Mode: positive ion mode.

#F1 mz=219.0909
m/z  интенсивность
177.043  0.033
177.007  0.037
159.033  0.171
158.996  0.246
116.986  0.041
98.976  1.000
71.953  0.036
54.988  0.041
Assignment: Likely metal adduct ion. Eluted at 1170 s.

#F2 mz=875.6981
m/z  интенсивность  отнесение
817.647  1.000  C50H90O6P+ (C2H6N2 lost)
816.641  0.070
185.079  0.036
184.073  0.263  C5H15NO4P+
Assignment: Best ion formula, uncertain: C52H96N2O6P+. Eluted at 487 s.

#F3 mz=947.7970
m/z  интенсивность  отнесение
947.798  1.000  C57H107N2O8+ precursor
930.887  0.033
930.773  0.033  C57H104NO8+ (NH3 lost)
930.729  0.026
929.921  0.020
915.730  0.020
912.768  0.007  C57H102NO7+ (H2O + NH3 lost)
912.553  0.046
887.596  0.056
885.552  0.026
865.717  0.011
807.637  0.006
768.731  0.006
711.574  0.017  C42H79O8+
711.549  0.017  C40H75N2O8+
680.608  0.040
679.620  0.017  C43H83O5+
642.634  0.005
641.613  0.011
640.621  0.027  C40H82NO4+
602.526  0.035
503.393  0.010  C28H55O7+
503.367  0.124
459.342  0.033  C24H47N2O6+
289.158  0.015  C21H21O+
220.179  0.010
195.035  0.018
59.062  0.042
Assignment: Best ion formula, uncertain: C57H107N2O8+. This ion alone may not settle the call. Eluted at 556 s.

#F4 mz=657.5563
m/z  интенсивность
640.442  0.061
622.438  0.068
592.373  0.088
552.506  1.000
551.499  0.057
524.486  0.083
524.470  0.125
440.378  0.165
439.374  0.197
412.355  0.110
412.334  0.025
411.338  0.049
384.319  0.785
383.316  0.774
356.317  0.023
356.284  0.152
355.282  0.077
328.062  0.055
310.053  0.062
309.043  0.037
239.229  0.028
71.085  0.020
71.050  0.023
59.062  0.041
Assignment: Best ion formula, uncertain: C41H78KO3+. This ion alone may not settle the call. Eluted at 532 s.

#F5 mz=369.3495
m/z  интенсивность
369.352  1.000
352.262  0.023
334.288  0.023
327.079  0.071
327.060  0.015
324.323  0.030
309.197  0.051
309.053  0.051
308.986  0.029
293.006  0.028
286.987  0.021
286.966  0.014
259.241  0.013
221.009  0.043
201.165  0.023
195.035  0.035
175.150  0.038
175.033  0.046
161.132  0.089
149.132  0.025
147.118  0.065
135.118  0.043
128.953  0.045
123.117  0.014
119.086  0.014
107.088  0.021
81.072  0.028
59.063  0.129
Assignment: Best ion formula, uncertain: C27H45+. This scan alone may not settle the call. Eluted at 878 s.

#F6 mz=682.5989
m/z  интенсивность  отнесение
682.595  1.000  C41H80NO6+ precursor
680.536  0.030
665.557  0.030
665.486  0.049
665.442  0.039
664.650  0.367
647.584  0.044
609.397  0.132
577.524  0.269  C40H67NO+•
577.504  0.085  C36H67NO4+•
575.672  0.028
549.482  0.045
465.370  0.025
409.329  0.402  C25H45O4+
385.346  0.674
383.314  0.371  C23H43O4+
367.334  0.151  C27H43+
311.292  0.034  C20H39O2+
282.278  0.153  C18H36NO+
265.263  0.025
264.268  0.349  C18H34N+
257.228  0.037  C19H29+
255.210  0.031  C19H27+
252.271  0.118
243.211  0.024
215.182  0.034
161.132  0.032  C12H17+
135.122  0.027
Assignment: Best ion formula, uncertain: C41H80NO6+. Eluted at 537 s.

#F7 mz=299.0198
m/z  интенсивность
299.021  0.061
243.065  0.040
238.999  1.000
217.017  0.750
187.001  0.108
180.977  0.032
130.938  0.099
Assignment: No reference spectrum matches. Candidate ion formulas, none certain: C10H12NaO7S+, score 0.16. Mass differences fit C2H4O2 to 238.999. Eluted at 1011 s.

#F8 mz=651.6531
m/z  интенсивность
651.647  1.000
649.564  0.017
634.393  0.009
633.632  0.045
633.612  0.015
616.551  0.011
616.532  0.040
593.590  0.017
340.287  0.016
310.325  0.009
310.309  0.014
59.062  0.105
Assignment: Likely inorganic or metal-containing ion. This scan alone may not settle the call. Eluted at 500 s.

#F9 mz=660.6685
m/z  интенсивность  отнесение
660.662  0.657  C44H86NO2+ precursor
642.632  1.000  C44H82O2+•
640.642  0.020
369.356  0.025
362.358  0.043
361.356  0.072
360.354  0.053
310.306  0.021
292.297  0.117
278.277  0.020
264.271  0.099  C18H34N+
Assignment: Tentatively the lipid Cer 44:1;O2 (C44H87NO3, [M+H-H2O]+). This scan alone may not settle the call. Eluted at 560 s.

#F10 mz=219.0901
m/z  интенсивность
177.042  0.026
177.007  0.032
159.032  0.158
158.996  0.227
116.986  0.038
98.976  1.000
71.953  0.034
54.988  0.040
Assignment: Likely metal adduct ion. Eluted at 1141 s.

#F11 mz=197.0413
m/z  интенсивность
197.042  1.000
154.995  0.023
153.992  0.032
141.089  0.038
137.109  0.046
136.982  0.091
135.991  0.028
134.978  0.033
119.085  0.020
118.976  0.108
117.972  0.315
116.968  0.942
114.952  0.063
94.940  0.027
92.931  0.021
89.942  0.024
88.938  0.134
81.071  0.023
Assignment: Likely inorganic or metal-containing ion. Eluted at 1028 s.

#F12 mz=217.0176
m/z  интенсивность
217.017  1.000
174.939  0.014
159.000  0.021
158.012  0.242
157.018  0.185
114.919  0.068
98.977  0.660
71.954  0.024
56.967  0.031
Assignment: Reads as iron adduct ion (FeC10H11NO+). Eluted at 1119 s.

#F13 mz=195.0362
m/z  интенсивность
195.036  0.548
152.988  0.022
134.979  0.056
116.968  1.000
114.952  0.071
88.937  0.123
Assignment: Likely inorganic or metal-containing ion. Eluted at 1119 s.

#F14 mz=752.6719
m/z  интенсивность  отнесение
752.675  1.000  C46H90NO6+ precursor
735.646  0.022  C46H87O6+ (NH3 lost)
734.746  0.036
734.723  0.061
591.547  0.022
577.514  0.175
563.510  0.024
551.502  0.067  C35H67O4+
537.480  0.059
535.475  0.059  C34H63O4+
523.465  0.040
521.470  0.014
521.451  0.048
509.444  0.088
507.437  0.108  C32H59O4+
495.446  0.046
493.424  0.141  C31H57O4+
481.426  0.122  C30H57O4+
479.409  0.199  C30H55O4+
467.416  0.021
465.387  0.051
453.390  0.190
451.398  0.019
451.364  0.022  C27H49NO4+•
361.281  0.023
320.328  0.013
299.260  0.012  C18H35O3+
239.235  0.015
Assignment: Best ion formula, uncertain: C46H90NO6+. Eluted at 585 s.

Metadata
Sample origin: Homo sapiens
Study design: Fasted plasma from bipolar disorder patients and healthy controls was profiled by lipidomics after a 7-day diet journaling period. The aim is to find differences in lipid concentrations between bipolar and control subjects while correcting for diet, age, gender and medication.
Sample: clinical group: bipolar disorder (type I); material: fasted plasma; method: positive mode QTOF
Project: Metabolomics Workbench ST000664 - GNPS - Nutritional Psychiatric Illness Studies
